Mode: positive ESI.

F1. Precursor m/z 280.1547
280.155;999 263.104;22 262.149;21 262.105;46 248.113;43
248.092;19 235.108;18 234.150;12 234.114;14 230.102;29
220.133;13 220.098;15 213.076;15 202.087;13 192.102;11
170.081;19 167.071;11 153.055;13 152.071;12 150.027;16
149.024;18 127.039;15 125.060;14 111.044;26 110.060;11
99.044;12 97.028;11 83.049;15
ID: Best ion formula, uncertain: C15H22NO4+. Elutes at 1.2 min.
Fragment ions: 280.155 precursor | 234.150 C14H20NO2+ loss of CH2O2 | 220.133 C13H18NO2+ loss of C2H4O2 | 220.098 C12H14NO3+ loss of C3H8O | 202.087 C12H12NO2+ loss of C3H10O2 | 192.102 C11H14NO2+ loss of C4H8O2 | 170.081 C8H12NO3+ | 167.071 C9H11O3+ | 153.055 C8H9O3+ | 152.071 C8H10NO2+ | 149.024 C8H5O3+ | 127.039 C6H7O3+ | 125.060 C7H9O2+ | 111.044 C6H7O2+ | 110.060 C6H8NO+ | 99.044 C5H7O2+ | 97.028 C5H5O2+ | 83.049 C5H7O+

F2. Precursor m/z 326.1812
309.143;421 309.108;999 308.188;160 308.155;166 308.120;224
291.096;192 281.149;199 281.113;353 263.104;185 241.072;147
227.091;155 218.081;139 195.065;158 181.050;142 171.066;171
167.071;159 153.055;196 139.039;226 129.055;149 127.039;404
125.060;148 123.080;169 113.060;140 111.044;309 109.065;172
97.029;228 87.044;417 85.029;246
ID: Best ion formula, uncertain: C13H28NO8+. The call may need more than this one scan. Elutes at 1.3 min.
Fragment ions: 195.065 C10H11O4+ | 171.066 C8H11O4+ | 167.071 C9H11O3+ | 153.055 C8H9O3+ | 139.039 C7H7O3+ | 129.055 C6H9O3+ | 127.039 C6H7O3+ | 125.060 C7H9O2+ | 123.080 C8H11O+ | 113.060 C6H9O2+ | 111.044 C6H7O2+ | 109.065 C7H9O+ | 97.029 C5H5O2+ | 87.044 C4H7O2+ | 85.029 C4H5O2+

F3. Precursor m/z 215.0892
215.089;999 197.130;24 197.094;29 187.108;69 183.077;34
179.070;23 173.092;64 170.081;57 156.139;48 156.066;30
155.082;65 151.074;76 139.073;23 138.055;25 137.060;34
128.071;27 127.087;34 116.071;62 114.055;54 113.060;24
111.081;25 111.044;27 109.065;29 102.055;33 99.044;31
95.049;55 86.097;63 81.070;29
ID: Mass differences fit CH2O2 + H2O to 151.074. Small ions: 173.092 C7H13N2O3+, 170.081 C8H12NO3+, 156.066 C7H10NO3+, 155.082 C7H11N2O2+, 138.055 C7H8NO2+. No formula scored well. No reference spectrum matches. Elutes at 1.3 min.

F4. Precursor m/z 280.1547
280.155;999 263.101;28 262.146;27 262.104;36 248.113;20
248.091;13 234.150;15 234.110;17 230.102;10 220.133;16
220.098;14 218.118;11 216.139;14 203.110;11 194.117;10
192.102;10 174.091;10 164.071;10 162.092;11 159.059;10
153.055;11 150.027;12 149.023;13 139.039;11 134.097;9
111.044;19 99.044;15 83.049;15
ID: Best ion formula, uncertain: C15H22NO4+. Elutes at 1.3 min.
Fragment ions: 280.155 precursor | 234.150 C14H20NO2+ loss of CH2O2 | 220.133 C13H18NO2+ loss of C2H4O2 | 220.098 C12H14NO3+ loss of C3H8O | 218.118 C13H16NO2+ loss of C2H6O2 | 216.139 C14H18NO+ loss of CH2O2 + H2O | 194.117 C11H16NO2+ loss of C4H6O2 | 192.102 C11H14NO2+ loss of C4H8O2 | 174.091 C11H12NO+ | 164.071 C9H10NO2+ | 162.092 C10H12NO+ | 153.055 C8H9O3+ | 149.023 C8H5O3+ | 139.039 C7H7O3+ | 134.097 C9H12N+ | 111.044 C6H7O2+ | 99.044 C5H7O2+ | 83.049 C5H7O+

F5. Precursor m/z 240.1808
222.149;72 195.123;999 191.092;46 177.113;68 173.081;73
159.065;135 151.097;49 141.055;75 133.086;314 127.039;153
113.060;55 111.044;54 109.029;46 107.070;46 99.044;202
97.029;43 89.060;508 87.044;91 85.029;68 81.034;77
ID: Likely formula C10H22O5 ([M+NH4]+, ion C10H26NO5+). Likely class: Organooxygen compounds. Elutes at 1.4 min.
Fragment ions: 195.123 C8H19O5+ loss of C2H7N | 177.113 C8H17O4+ loss of C2H9NO | 151.097 C6H15O4+ loss of C4H11NO | 113.060 C6H9O2+ | 111.044 C6H7O2+ | 107.070 C4H11O3+ | 99.044 C5H7O2+ | 97.029 C5H5O2+ | 89.060 C4H9O2+ | 87.044 C4H7O2+ | 85.029 C4H5O2+ | 81.034 C5H5O+
Candidates for C10H22O5 [M+NH4]+, with the chance of each: 3,6,9,12-Tetraoxatetradecan-1-ol, CCOCCOCCOCCOCCO 0.43 | other 0.57

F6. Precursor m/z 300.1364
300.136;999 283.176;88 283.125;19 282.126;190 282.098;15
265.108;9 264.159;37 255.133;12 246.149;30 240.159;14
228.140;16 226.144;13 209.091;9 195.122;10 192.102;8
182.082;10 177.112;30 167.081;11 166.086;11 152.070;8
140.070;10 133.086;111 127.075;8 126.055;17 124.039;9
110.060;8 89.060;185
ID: Mass differences fit H2O to 282.126. Tentative formulas, best first: C14H23NO4P+ (58% of fragment height); C15H23ClNO3+ (64% of fragment height). Under C14H23NO4P+: fragments: 282.126 C14H21NO3P+, 110.060 C6H8NO+. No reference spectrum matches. Elutes at 1.4 min.

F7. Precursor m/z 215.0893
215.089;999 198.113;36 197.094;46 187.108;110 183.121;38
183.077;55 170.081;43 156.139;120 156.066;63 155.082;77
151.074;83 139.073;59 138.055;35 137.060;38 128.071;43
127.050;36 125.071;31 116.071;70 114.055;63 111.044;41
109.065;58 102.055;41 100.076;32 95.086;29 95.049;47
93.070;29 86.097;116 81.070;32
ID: Mass differences fit CH2O2 + H2O to 151.074. Small ions: 156.066 C7H10NO3+, 155.082 C7H11N2O2+, 138.055 C7H8NO2+, 125.071 C6H9N2O+. No formula scored well. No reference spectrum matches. Elutes at 1.4 min.

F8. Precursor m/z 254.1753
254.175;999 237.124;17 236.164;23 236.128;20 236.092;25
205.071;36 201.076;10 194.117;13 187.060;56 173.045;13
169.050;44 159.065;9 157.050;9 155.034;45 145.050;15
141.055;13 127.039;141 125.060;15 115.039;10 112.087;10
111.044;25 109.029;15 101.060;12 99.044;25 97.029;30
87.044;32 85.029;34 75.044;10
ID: Mass differences fit H2O to 236.164. Small ions: 141.055 C7H9O3+, 127.039 C6H7O3+, 125.060 C7H9O2+, 115.039 C5H7O3+, 111.044 C6H7O2+, 109.029 C6H5O2+, 101.060 C5H9O2+, 99.044 C5H7O2+, 97.029 C5H5O2+, 87.044 C4H7O2+, 85.029 C4H5O2+, 75.044 C3H7O2+. No formula scored well. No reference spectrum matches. Elutes at 1.4 min.

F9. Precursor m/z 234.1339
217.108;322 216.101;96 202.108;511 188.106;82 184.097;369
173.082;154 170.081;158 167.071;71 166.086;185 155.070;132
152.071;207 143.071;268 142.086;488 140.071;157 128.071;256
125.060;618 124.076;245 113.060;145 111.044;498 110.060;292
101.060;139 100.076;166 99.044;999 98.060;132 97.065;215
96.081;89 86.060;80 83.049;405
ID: [M+H]+ of C10H19NO5; a weak lead is N-(4-hydroxy-2,5-dimethoxy-6-methyloxan-3-yl)acetamide, COC1OC(C)C(OC)C(O)C1NC(C)=O or something close to it. Elutes at 1.4 min.
Fragment ions: 217.108 C10H17O5+ loss of NH3 | 202.108 C9H16NO4+ loss of CH4O | 184.097 C9H14NO3+ loss of CH6O2 | 173.082 C8H13O4+ loss of C2H7NO | 170.081 C8H12NO3+ loss of C2H8O2 | 167.071 C9H11O3+ loss of CH9NO2 | 166.086 C9H12NO2+ loss of CH8O3 | 155.070 C8H11O3+ loss of C2H9NO2 | 152.071 C8H10NO2+ loss of C2H10O3 | 143.071 C7H11O3+ loss of C3H9NO2 | 142.086 C7H12NO2+ loss of C3H8O3 | 140.071 C7H10NO2+ loss of C3H10O3 | 128.071 C6H10NO2+ | 125.060 C7H9O2+ | 124.076 C7H10NO+ | 113.060 C6H9O2+ | 111.044 C6H7O2+ | 110.060 C6H8NO+ | 101.060 C5H9O2+ | 100.076 C5H10NO+ | 99.044 C5H7O2+ | 98.060 C5H8NO+ | 97.065 C6H9O+ | 96.081 C6H10N+ | 86.060 C4H8NO+ | 83.049 C5H7O+

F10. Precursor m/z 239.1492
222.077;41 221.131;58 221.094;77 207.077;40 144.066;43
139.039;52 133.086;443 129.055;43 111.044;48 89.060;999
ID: Likely pentaethylene glycol, OCCOCCOCCOCCOCCO (C10H22O6, [M+H]+). Likely class: Organooxygen compounds. Elutes at 1.4 min.
Fragment ions: 133.086 C6H13O3+ (*CCOCCOCCO) | 129.055 C6H9O3+ | 111.044 C6H7O2+ | 89.060 C4H9O2+ (*CCOCCO)
Candidates for C10H22O6 [M+H]+, with the chance of each: pentaethylene glycol, OCCOCCOCCOCCOCCO 0.81 | other 0.19

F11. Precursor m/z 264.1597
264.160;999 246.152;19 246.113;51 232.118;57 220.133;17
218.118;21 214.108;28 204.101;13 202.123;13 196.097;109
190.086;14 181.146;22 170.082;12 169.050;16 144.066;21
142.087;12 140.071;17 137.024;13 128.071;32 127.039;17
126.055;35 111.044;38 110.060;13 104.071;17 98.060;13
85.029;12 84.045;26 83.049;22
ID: Best ion formula, uncertain: C15H22NO3+. Elutes at 1.4 min.
Fragment ions: 264.160 precursor | 220.133 C13H18NO2+ loss of C2H4O | 218.118 C13H16NO2+ loss of C2H6O | 204.101 C12H14NO2+ loss of C3H8O | 202.123 C13H16NO+ loss of C2H6O2 | 196.097 C10H14NO3+ loss of C5H8 | 190.086 C11H12NO2+ loss of C4H10O | 170.082 C8H12NO3+ loss of C7H10 | 144.066 C6H10NO3+ | 142.087 C7H12NO2+ | 140.071 C7H10NO2+ | 137.024 C7H5O3+ | 128.071 C6H10NO2+ | 127.039 C6H7O3+ | 126.055 C6H8NO2+ | 111.044 C6H7O2+ | 110.060 C6H8NO+ | 104.071 C4H10NO2+ | 98.060 C5H8NO+ | 85.029 C4H5O2+ | 84.045 C4H6NO+ | 83.049 C5H7O+

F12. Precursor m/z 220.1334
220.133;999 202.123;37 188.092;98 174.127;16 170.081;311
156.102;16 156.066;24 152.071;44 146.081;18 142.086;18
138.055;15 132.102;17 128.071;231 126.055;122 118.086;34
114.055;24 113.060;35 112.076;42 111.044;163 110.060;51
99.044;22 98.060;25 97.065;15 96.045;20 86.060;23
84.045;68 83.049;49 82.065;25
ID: Likely formula C13H17NO2 ([M+H]+, ion C13H18NO2+). Elutes at 1.5 min.
Fragment ions: 220.133 precursor | 202.123 C13H16NO+ loss of H2O | 174.127 C12H16N+ loss of CH2O2 | 156.102 C8H14NO2+ loss of C5H4 | 152.071 C8H10NO2+ loss of C5H8 | 142.086 C7H12NO2+ loss of C6H6 | 138.055 C7H8NO2+ loss of C6H10 | 132.102 C6H14NO2+ loss of C7H4 | 128.071 C6H10NO2+ loss of C7H8 | 126.055 C6H8NO2+ loss of C7H10 | 118.086 C5H12NO2+ | 114.055 C5H8NO2+ | 113.060 C6H9O2+ | 112.076 C6H10NO+ | 111.044 C6H7O2+ | 110.060 C6H8NO+ | 99.044 C5H7O2+ | 98.060 C5H8NO+ | 97.065 C6H9O+ | 96.045 C5H6NO+ | 86.060 C4H8NO+ | 84.045 C4H6NO+ | 83.049 C5H7O+ | 82.065 C5H8N+

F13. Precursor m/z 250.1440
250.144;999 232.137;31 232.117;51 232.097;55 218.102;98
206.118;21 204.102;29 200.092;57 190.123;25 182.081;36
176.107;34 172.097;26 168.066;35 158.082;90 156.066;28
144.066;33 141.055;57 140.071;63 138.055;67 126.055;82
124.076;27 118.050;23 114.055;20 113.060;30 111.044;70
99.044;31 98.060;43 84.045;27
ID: The ion is C14H20NO3+. Elutes at 1.5 min.
Fragment ions: 250.144 precursor | 206.118 C12H16NO2+ loss of C2H4O | 204.102 C12H14NO2+ loss of C2H6O | 190.123 C12H16NO+ loss of C2H4O2 | 182.081 C9H12NO3+ loss of C5H8 | 176.107 C11H14NO+ loss of C3H6O2 | 172.097 C8H14NO3+ loss of C6H6 | 168.066 C8H10NO3+ loss of C6H10 | 158.082 C7H12NO3+ loss of C7H8 | 156.066 C7H10NO3+ loss of C7H10 | 144.066 C6H10NO3+ | 141.055 C7H9O3+ | 140.071 C7H10NO2+ | 138.055 C7H8NO2+ | 126.055 C6H8NO2+ | 124.076 C7H10NO+ | 118.050 C4H8NO3+ | 114.055 C5H8NO2+ | 113.060 C6H9O2+ | 111.044 C6H7O2+ | 99.044 C5H7O2+ | 98.060 C5H8NO+ | 84.045 C4H6NO+

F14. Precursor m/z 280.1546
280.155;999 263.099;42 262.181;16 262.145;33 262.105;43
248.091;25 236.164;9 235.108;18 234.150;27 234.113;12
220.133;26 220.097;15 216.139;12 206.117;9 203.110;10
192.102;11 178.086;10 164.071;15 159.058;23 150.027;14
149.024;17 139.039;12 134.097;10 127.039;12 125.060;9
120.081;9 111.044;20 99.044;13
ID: The ion is C15H22NO4+. Elutes at 1.5 min.
Fragment ions: 280.155 precursor | 234.150 C14H20NO2+ loss of CH2O2 | 234.113 C13H16NO3+ loss of C2H6O | 220.133 C13H18NO2+ loss of C2H4O2 | 220.097 C12H14NO3+ loss of C3H8O | 216.139 C14H18NO+ loss of CH2O2 + H2O | 206.117 C12H16NO2+ loss of C3H6O2 | 192.102 C11H14NO2+ loss of C4H8O2 | 178.086 C10H12NO2+ | 164.071 C9H10NO2+ | 149.024 C8H5O3+ | 139.039 C7H7O3+ | 134.097 C9H12N+ | 127.039 C6H7O3+ | 125.060 C7H9O2+ | 120.081 C8H10N+ | 111.044 C6H7O2+ | 99.044 C5H7O2+

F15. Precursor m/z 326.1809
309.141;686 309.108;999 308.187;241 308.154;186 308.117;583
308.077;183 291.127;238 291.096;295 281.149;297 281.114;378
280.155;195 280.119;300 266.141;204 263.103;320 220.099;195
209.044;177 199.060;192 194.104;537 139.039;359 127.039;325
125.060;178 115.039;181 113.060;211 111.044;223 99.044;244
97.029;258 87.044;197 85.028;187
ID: Best ion formula, uncertain: C13H28NO8+. The call may need more than this one scan. Elutes at 1.5 min.

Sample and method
Source given for the study: Ocean Environmental Samples
MS platform: Q Exactive
Method: Q Exactive
Dataset: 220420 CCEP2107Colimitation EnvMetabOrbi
